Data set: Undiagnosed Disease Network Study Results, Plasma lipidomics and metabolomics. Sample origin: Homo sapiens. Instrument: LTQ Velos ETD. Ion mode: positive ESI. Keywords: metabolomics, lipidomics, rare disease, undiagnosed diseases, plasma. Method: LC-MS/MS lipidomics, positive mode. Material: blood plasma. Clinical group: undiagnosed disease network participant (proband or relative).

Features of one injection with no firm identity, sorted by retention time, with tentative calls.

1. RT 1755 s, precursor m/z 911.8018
95.085 (0.01) "C7H11+"
97.101 (0.01) "C7H13+"
109.101 (0.01) "C8H13+"
265.253 (0.01) "C18H33O+"
267.268 (0.01) "C18H35O+"
577.519 (0.01) "C37H69O4+"
599.503 (0.01) "C37H68NaO4+"
605.551 (0.20) "C39H73O4+"
606.555 (0.04)
607.567 (0.09) "C39H75O4+"
608.571 (0.02)
627.533 (0.20) "C39H72NaO4+"
628.537 (0.04)
629.548 (0.08)
630.552 (0.01)
633.581 (0.02)
655.564 (0.02) "C41H76NaO4+"
911.804 (1.00) "C57H108NaO6+ (precursor)"
Best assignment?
C57H108NaO6+; most likely C57H108O6 as [M+Na]+. No structure assigned. Class: Glycerolipids.

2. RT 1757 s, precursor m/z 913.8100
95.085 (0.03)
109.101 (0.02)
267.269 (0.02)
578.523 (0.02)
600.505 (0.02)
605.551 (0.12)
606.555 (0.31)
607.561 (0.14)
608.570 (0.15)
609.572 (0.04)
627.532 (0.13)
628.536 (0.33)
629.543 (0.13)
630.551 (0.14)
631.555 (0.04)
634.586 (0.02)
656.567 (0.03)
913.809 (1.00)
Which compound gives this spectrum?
Small ions: 109.101 C8H13+, 95.085 C7H11+. No confident formula. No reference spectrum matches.

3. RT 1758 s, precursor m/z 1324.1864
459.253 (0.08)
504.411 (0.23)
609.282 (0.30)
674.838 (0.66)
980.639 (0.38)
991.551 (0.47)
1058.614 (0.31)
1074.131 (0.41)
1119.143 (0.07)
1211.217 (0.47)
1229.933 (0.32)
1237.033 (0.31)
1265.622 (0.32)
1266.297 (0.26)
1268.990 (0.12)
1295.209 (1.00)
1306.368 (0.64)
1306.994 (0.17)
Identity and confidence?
The ion is C90H156NaO4+. Another ion of the same compound would help confirm this. Some main peaks are unassigned, so the spectrum may be mixed.

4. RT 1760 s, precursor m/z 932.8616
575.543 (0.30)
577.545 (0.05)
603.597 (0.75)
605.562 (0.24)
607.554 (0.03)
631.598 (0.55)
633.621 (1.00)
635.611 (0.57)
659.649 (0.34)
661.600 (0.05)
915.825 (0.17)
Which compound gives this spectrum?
Ion formula probably C59H114NO6+.

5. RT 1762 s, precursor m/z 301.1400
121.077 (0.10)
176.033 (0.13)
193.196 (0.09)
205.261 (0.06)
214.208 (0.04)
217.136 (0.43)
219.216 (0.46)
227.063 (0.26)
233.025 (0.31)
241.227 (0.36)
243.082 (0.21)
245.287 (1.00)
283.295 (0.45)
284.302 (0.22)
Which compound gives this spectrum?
Ion formula probably C16H22NaO4+. A better scan would help confirm this. Some main peaks are unassigned, so the spectrum may be mixed.

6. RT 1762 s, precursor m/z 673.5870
95.085 (0.04) "C7H11+"
109.101 (0.04) "C8H13+"
121.101 (0.03)
123.117 (0.04) "C9H15+"
135.117 (0.08) "C10H15+"
147.117 (0.11) "C11H15+"
149.132 (0.07) "C11H17+"
161.132 (0.11) "C12H17+"
163.148 (0.03)
175.148 (0.06) "C13H19+"
215.180 (0.04) "C16H23+"
243.211 (0.03)
303.229 (0.30) "C18H32NaO2+"
304.233 (0.24)
305.245 (0.89) "C18H34NaO2+"
369.351 (0.31) "C27H45+"
370.357 (0.04)
673.586 (1.00) "C45H78NaO2+ (precursor)"
What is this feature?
Tentatively the lipid CE 18:1 (C45H78O2, [M+Na]+).

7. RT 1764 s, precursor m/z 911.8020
95.085 (0.01) "C7H11+"
97.101 (0.01) "C7H13+"
109.101 (0.01) "C8H13+"
265.252 (0.01) "C18H33O+"
267.268 (0.01) "C18H35O+"
577.521 (0.01) "C37H69O4+"
599.502 (0.01) "C37H68NaO4+"
605.550 (0.16)
607.566 (0.08) "C39H75O4+"
627.532 (0.16) "C39H72NaO4+"
629.548 (0.07)
633.580 (0.01)
655.564 (0.01) "C41H76NaO4+"
911.802 (1.00) "C57H108NaO6+ (precursor)"
What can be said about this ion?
C57H108NaO6+; most likely C57H108O6 as [M+Na]+. No structure assigned. Class: Glycerolipids.

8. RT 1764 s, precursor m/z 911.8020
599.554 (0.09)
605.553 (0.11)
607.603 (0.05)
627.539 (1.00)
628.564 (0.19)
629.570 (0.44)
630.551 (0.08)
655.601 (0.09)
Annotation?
The ion is C57H108NaO6+. A better scan would help confirm this.

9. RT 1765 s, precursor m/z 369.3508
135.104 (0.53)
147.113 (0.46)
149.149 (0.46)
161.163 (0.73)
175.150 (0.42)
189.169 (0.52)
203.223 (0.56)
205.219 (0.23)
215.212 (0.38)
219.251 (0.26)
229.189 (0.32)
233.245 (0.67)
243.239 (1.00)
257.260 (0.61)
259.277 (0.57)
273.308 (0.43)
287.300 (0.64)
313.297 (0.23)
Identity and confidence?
Ion formula probably C27H45+. A better scan would help confirm this. Some main peaks are unassigned, so the spectrum may be mixed.

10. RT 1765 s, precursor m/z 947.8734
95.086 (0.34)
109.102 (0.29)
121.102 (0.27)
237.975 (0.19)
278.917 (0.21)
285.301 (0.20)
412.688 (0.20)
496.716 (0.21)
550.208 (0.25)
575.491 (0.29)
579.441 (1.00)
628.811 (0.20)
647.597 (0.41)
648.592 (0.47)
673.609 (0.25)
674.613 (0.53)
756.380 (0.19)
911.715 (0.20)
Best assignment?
Ion formula probably C59H115N2O6+. A better scan would help confirm this.

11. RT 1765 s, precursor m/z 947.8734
577.511 (0.37)
578.621 (0.58) "C39H80NO+"
579.557 (0.55)
625.567 (0.21)
645.555 (0.19)
646.628 (0.21)
647.655 (0.47)
648.716 (1.00)
649.792 (0.18)
650.740 (0.24)
665.629 (0.49)
666.713 (0.33) "C44H92NO2+"
667.656 (0.27) "C43H87O4+"
673.748 (0.38)
674.657 (0.83)
676.724 (0.17)
691.596 (0.23) "C42H79N2O5+"
930.928 (0.29)
What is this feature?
Ion formula probably C59H115N2O6+. A better scan would help confirm this.

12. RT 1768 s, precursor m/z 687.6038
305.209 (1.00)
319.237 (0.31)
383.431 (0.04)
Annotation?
Ion formula probably C46H80NaO2+. A better scan would help confirm this. Some main peaks are unassigned, so the spectrum may be mixed.

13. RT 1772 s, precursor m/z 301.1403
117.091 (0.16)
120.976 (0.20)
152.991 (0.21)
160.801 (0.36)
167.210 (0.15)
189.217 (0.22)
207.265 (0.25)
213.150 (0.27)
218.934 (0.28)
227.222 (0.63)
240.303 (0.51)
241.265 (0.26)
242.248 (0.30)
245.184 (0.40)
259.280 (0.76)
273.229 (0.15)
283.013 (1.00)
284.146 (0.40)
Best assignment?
Ion formula probably C16H22NaO4+. A better scan would help confirm this. Some main peaks are unassigned, so the spectrum may be mixed.

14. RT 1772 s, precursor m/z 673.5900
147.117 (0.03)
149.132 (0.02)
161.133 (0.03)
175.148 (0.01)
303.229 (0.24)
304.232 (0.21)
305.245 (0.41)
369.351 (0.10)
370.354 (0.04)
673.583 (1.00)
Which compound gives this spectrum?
Small ions: 161.133 C12H17+, 147.117 C11H15+. No confident formula. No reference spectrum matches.

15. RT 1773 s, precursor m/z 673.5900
303.195 (0.31)
304.197 (0.29)
305.186 (1.00) "C20H26NaO+"
369.324 (0.05)
Best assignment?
C45H78NaO2+; most likely C45H78O2 as [M+Na]+. No structure assigned. A better scan would help confirm this.
